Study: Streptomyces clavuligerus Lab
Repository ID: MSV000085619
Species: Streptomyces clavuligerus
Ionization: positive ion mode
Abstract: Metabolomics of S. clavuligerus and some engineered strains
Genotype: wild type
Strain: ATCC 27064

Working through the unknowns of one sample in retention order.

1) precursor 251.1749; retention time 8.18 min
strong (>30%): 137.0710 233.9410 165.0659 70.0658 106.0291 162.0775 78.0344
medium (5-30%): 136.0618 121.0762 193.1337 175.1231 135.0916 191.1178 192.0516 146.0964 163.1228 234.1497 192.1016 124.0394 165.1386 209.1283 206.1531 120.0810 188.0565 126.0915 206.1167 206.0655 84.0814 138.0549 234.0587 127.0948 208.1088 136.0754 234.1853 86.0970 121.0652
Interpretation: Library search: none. No confident formula. Losses from the precursor: NH3 to 234.1497, C3H6 to 209.1283, CH3NO to 206.1531, C3H9N to 192.1016. Low-mass fragments fit 165.1386 C10H17N2+, 163.1228 C10H15N2+, 146.0964 C10H12N+, 138.0549 C7H8NO2+, 137.0710 C7H9N2O+, 136.0754 C8H10NO+, 135.0916 C8H11N2+, 126.0915 C7H12NO+, 124.0394 C6H6NO2+, 121.0762 C7H9N2+, 121.0652 C8H9O+, 120.0810 C8H10N+.

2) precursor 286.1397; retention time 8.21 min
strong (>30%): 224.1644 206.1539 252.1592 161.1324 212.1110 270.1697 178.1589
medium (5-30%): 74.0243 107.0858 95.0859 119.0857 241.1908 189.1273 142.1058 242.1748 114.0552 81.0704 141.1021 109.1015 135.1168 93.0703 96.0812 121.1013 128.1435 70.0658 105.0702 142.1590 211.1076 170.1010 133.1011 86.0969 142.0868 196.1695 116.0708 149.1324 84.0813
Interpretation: Ion formula probably C12H20N3O5+. This spectrum alone may not be enough to confirm it. Some main peaks are unassigned, so the spectrum may be mixed.

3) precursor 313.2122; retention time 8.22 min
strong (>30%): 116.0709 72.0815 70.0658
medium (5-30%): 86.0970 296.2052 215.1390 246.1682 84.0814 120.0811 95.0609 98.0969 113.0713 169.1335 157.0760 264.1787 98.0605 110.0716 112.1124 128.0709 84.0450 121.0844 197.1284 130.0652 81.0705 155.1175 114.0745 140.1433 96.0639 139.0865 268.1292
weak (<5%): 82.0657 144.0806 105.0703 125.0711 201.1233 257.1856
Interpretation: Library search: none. No confident formula. Low-mass fragments fit 169.1335 C9H17N2O+, 140.1433 C9H18N+, 139.0865 C7H11N2O+, 128.0709 C6H10NO2+, 120.0811 C8H10N+, 116.0709 C5H10NO2+, 113.0713 C5H9N2O+, 112.1124 C7H14N+, 110.0716 C5H8N3+, 98.0969 C6H12N+, 98.0605 C5H8NO+, 95.0609 C5H7N2+, 86.0970 C5H12N+, 84.0814 C5H10N+, 84.0450 C4H6NO+. Possible markers: 120.0811 (phenylalanine immonium), 86.0970 (leucine or isoleucine immonium), 84.0814 (lysine or pipecolate immonium).

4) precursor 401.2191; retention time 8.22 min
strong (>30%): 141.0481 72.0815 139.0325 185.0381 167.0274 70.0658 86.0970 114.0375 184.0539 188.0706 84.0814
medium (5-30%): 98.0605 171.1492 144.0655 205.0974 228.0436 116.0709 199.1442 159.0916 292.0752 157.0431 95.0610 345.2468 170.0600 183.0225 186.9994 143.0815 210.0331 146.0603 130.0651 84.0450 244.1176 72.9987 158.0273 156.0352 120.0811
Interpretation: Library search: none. No confident formula. Low-mass fragments fit 171.1492 C9H19N2O+, 159.0916 C10H11N2+, 144.0655 C6H10NO3+, 143.0815 C6H11N2O2+, 130.0651 C9H8N+, 120.0811 C8H10N+, 116.0709 C5H10NO2+, 98.0605 C5H8NO+, 95.0610 C5H7N2+, 86.0970 C5H12N+, 84.0450 C4H6NO+. Possible markers: 86.0970 (leucine or isoleucine immonium).

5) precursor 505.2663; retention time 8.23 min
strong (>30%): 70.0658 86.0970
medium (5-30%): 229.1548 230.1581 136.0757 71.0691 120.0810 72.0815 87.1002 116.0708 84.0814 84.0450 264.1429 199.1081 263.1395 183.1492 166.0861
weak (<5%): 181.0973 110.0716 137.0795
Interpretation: C25H37N4O7+; most likely C25H36N4O7 as [M+H]+. No structure assigned.
Annotated peaks: m/z 263.1395 C14H19N2O3+; m/z 229.1548 C11H21N2O3+; m/z 199.1081 C9H15N2O3+; m/z 183.1492 C10H19N2O+; m/z 181.0973 C9H13N2O2+; m/z 166.0861 C9H12NO2+; m/z 136.0757 C8H10NO+; m/z 120.0810 C8H10N+; m/z 116.0708 C5H10NO2+; m/z 110.0716 C5H8N3+; m/z 86.0970 C5H12N+; m/z 84.0814 C5H10N+; m/z 84.0450 C4H6NO+; m/z 72.0815 C4H10N+; m/z 70.0658 C4H8N+

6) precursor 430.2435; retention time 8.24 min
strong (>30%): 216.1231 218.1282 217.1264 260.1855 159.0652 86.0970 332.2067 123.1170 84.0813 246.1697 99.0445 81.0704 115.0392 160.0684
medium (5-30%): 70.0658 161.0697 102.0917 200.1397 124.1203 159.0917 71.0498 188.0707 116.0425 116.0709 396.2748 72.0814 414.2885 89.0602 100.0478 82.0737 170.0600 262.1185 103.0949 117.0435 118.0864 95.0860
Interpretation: Ion formula probably C21H36NO8+.
Annotated peaks: m/z 332.2067 C16H30NO6+ (C5H6O2 lost); m/z 260.1855 C13H26NO4+; m/z 246.1697 C12H24NO4+; m/z 216.1231 C10H18NO4+; m/z 188.0707 C11H10NO2+; m/z 170.0600 C11H8NO+; m/z 159.0652 C7H11O4+; m/z 123.1170 C9H15+; m/z 118.0864 C5H12NO2+; m/z 116.0709 C5H10NO2+; m/z 115.0392 C5H7O3+; m/z 102.0917 C5H12NO+; m/z 99.0445 C5H7O2+; m/z 95.0860 C7H11+; m/z 89.0602 C4H9O2+; m/z 86.0970 C5H12N+; m/z 84.0813 C5H10N+; m/z 81.0704 C6H9+; m/z 72.0814 C4H10N+; m/z 71.0498 C4H7O+; m/z 70.0658 C4H8N+

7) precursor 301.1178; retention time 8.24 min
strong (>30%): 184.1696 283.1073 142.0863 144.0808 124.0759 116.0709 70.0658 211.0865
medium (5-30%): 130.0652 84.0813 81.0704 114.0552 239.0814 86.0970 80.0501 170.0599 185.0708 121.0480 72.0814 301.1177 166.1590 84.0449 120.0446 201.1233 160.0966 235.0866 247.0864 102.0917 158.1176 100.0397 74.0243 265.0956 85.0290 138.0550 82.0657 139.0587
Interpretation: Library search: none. No confident formula. Losses from the precursor: H2O to 283.1073. Low-mass fragments fit 160.0966 C7H14NO3+, 158.1176 C8H16NO2+, 144.0808 C10H10N+, 142.0863 C7H12NO2+, 138.0550 C7H8NO2+, 130.0652 C9H8N+, 124.0759 C7H10NO+, 116.0709 C5H10NO2+, 114.0552 C5H8NO2+, 102.0917 C5H12NO+, 100.0397 C4H6NO2+, 86.0970 C5H12N+, 85.0290 C4H5O2+, 84.0813 C5H10N+, 84.0449 C4H6NO+, 82.0657 C5H8N+, 81.0704 C6H9+. Possible markers: 130.0652 (indole methylene), 86.0970 (leucine or isoleucine immonium), 84.0813 (lysine or pipecolate immonium).

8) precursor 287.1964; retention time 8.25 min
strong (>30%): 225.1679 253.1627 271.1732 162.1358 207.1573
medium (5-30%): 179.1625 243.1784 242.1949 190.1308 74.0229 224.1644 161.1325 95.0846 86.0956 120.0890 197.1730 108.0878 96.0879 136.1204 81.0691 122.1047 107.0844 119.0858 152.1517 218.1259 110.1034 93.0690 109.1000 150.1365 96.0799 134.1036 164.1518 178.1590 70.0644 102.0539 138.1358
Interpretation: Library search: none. No confident formula. Low-mass fragments fit 161.1325 C12H17+, 119.0858 C9H11+.

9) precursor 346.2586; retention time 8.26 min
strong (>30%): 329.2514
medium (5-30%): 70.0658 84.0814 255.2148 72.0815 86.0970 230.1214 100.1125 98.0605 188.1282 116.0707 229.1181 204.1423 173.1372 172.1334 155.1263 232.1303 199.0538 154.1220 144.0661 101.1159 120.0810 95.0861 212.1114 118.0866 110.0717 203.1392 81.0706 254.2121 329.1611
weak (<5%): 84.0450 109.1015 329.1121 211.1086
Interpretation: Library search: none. No confident formula. Low-mass fragments fit 172.1334 C9H18NO2+, 144.0661 C6H10NO3+, 120.0810 C8H10N+, 118.0866 C5H12NO2+, 116.0707 C5H10NO2+, 110.0717 C5H8N3+, 100.1125 C6H14N+, 98.0605 C5H8NO+, 95.0861 C7H11+, 86.0970 C5H12N+. Possible markers: 86.0970 (leucine or isoleucine immonium).

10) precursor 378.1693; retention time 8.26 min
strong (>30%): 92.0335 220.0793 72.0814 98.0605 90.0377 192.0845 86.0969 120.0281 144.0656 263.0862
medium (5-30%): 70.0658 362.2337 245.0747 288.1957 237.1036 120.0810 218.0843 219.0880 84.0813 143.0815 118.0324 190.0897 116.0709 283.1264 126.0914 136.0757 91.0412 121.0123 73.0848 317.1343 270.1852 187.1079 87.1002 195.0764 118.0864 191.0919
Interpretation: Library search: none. No confident formula. Low-mass fragments fit 144.0656 C6H10NO3+, 143.0815 C6H11N2O2+, 136.0757 C8H10NO+, 126.0914 C7H12NO+, 120.0810 C8H10N+, 118.0864 C5H12NO2+, 116.0709 C5H10NO2+, 98.0605 C5H8NO+, 86.0969 C5H12N+, 84.0813 C5H10N+. Possible markers: 120.0810 (phenylalanine immonium), 86.0969 (leucine or isoleucine immonium), 84.0813 (lysine or pipecolate immonium).

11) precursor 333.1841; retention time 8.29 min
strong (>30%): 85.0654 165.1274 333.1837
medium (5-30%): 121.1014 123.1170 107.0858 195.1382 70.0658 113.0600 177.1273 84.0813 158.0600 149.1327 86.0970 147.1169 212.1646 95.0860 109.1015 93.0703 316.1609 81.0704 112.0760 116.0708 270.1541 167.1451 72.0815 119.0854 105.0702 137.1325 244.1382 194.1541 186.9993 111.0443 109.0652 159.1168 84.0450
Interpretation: Ion formula probably C15H29N2O4S+.
Annotated peaks: m/z 333.1837 C15H29N2O4S+ (precursor); m/z 212.1646 C12H22NO2+; m/z 195.1382 C12H19O2+; m/z 194.1541 C12H20NO+; m/z 177.1273 C12H17O+; m/z 165.1274 C11H17O+; m/z 159.1168 C12H15+; m/z 158.0600 C10H8NO+; m/z 149.1327 C11H17+; m/z 147.1169 C11H15+; m/z 137.1325 C10H17+; m/z 123.1170 C9H15+; m/z 121.1014 C9H13+; m/z 119.0854 C9H11+; m/z 116.0708 C5H10NO2+; m/z 113.0600 C6H9O2+; m/z 112.0760 C6H10NO+; m/z 111.0443 C6H7O2+; m/z 109.1015 C8H13+; m/z 109.0652 C7H9O+; m/z 107.0858 C8H11+; m/z 105.0702 C8H9+; m/z 95.0860 C7H11+; m/z 93.0703 C7H9+; m/z 86.0970 C5H12N+; m/z 85.0654 C5H9O+; m/z 84.0813 C5H10N+; m/z 84.0450 C4H6NO+; m/z 81.0704 C6H9+; m/z 72.0815 C4H10N+; m/z 70.0658 C4H8N+

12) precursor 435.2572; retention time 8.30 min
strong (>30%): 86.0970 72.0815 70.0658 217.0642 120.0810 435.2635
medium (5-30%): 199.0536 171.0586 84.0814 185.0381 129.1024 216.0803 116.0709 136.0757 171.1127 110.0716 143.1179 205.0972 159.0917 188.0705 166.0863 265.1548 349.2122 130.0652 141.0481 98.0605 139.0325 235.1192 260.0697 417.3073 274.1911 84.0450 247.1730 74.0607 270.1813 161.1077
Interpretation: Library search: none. No confident formula. Low-mass fragments fit 171.1127 C8H15N2O2+, 161.1077 C10H13N2+, 159.0917 C10H11N2+, 143.1179 C7H15N2O+, 136.0757 C8H10NO+, 130.0652 C9H8N+, 129.1024 C6H13N2O+, 120.0810 C8H10N+, 116.0709 C5H10NO2+, 110.0716 C5H8N3+, 98.0605 C5H8NO+, 86.0970 C5H12N+. Possible markers: 136.0757 (tyrosine immonium), 120.0810 (phenylalanine immonium), 86.0970 (leucine or isoleucine immonium).

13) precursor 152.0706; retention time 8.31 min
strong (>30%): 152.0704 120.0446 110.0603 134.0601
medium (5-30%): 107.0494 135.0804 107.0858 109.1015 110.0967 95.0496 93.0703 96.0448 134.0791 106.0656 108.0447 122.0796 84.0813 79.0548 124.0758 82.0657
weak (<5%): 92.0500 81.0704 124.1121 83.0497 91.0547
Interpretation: Composition C8H10NO2+; not identified further. This scan alone may not settle the call.
Annotated peaks: m/z 152.0704 C8H10NO2+ (precursor); m/z 134.0601 C8H8NO+ (H2O lost); m/z 124.0758 C7H10NO+ (CO lost); m/z 120.0446 C7H6NO+ (CH4O lost); m/z 110.0603 C6H8NO+ (C2H2O lost); m/z 108.0447 C6H6NO+ (C2H4O lost); m/z 107.0494 C7H7O+ (CH3NO lost); m/z 106.0656 C7H8N+ (CH2O2 lost); m/z 96.0448 C5H6NO+ (C3H4O lost); m/z 95.0496 C6H7O+ (C2H3NO lost); m/z 93.0703 C7H9+ (CHNO2 lost); m/z 92.0500 C6H6N+ (C2H4O2 lost); m/z 91.0547 C7H7+ (CH3NO2 lost); m/z 83.0497 C5H7O+ (C3H3NO lost); m/z 82.0657 C5H8N+ (C3H2O2 lost); m/z 81.0704 C6H9+ (C2HNO2 lost); m/z 79.0548 C6H7+ (C2H3NO2 lost)

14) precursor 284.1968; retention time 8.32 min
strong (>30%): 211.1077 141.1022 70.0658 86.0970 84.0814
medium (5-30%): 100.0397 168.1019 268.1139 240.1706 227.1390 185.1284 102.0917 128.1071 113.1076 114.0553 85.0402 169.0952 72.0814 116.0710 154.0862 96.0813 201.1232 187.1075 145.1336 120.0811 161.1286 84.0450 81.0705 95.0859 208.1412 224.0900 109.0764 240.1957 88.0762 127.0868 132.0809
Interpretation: Ion formula probably C14H26N3O3+. This spectrum alone may not be enough to confirm it.
Annotated peaks: m/z 240.1706 C12H22N3O2+ (C2H4O lost); m/z 227.1390 C11H19N2O3+ (C3H7N lost); m/z 211.1077 C10H15N2O3+ (C4H11N lost); m/z 201.1232 C9H17N2O3+ (C5H9N lost); m/z 187.1075 C8H15N2O3+ (C6H11N lost); m/z 185.1284 C9H17N2O2+ (C5H9NO lost); m/z 168.1019 C9H14NO2+; m/z 161.1286 C7H17N2O2+; m/z 154.0862 C8H12NO2+; m/z 145.1336 C7H17N2O+; m/z 141.1022 C7H13N2O+; m/z 132.0809 C9H10N+; m/z 128.1071 C7H14NO+; m/z 127.0868 C6H11N2O+; m/z 120.0811 C8H10N+; m/z 116.0710 C5H10NO2+; m/z 114.0553 C5H8NO2+; m/z 113.1076 C6H13N2+; m/z 109.0764 C6H9N2+; m/z 102.0917 C5H12NO+; m/z 100.0397 C4H6NO2+; m/z 96.0813 C6H10N+; m/z 95.0859 C7H11+; m/z 88.0762 C4H10NO+; m/z 86.0970 C5H12N+; m/z 85.0402 C3H5N2O+; m/z 84.0814 C5H10N+; m/z 84.0450 C4H6NO+; m/z 81.0705 C6H9+; m/z 72.0814 C4H10N+; m/z 70.0658 C4H8N+

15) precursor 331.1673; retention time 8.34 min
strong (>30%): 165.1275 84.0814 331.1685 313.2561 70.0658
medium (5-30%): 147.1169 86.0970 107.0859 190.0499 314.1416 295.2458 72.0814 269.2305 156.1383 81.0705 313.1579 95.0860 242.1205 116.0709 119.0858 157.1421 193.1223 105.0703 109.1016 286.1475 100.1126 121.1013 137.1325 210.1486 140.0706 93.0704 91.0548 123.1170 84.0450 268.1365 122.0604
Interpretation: Ion formula probably C15H27N2O4S+.
Annotated peaks: m/z 331.1685 C15H27N2O4S+ (precursor); m/z 314.1416 C15H24NO4S+ (NH3 lost); m/z 313.1579 C15H25N2O3S+ (H2O lost); m/z 286.1475 C14H24NO3S+ (CH3NO lost); m/z 268.1365 C14H22NO2S+ (CH5NO2 lost); m/z 242.1205 C12H20NO2S+ (C3H7NO2 lost); m/z 210.1486 C12H20NO2+; m/z 193.1223 C12H17O2+; m/z 165.1275 C11H17O+; m/z 156.1383 C9H18NO+; m/z 147.1169 C11H15+; m/z 140.0706 C7H10NO2+; m/z 137.1325 C10H17+; m/z 123.1170 C9H15+; m/z 122.0604 C7H8NO+; m/z 121.1013 C9H13+; m/z 119.0858 C9H11+; m/z 116.0709 C5H10NO2+; m/z 109.1016 C8H13+; m/z 107.0859 C8H11+; m/z 105.0703 C8H9+; m/z 100.1126 C6H14N+; m/z 95.0860 C7H11+; m/z 93.0704 C7H9+; m/z 91.0548 C7H7+; m/z 86.0970 C5H12N+; m/z 84.0814 C5H10N+; m/z 84.0450 C4H6NO+; m/z 81.0705 C6H9+; m/z 72.0814 C4H10N+; m/z 70.0658 C4H8N+
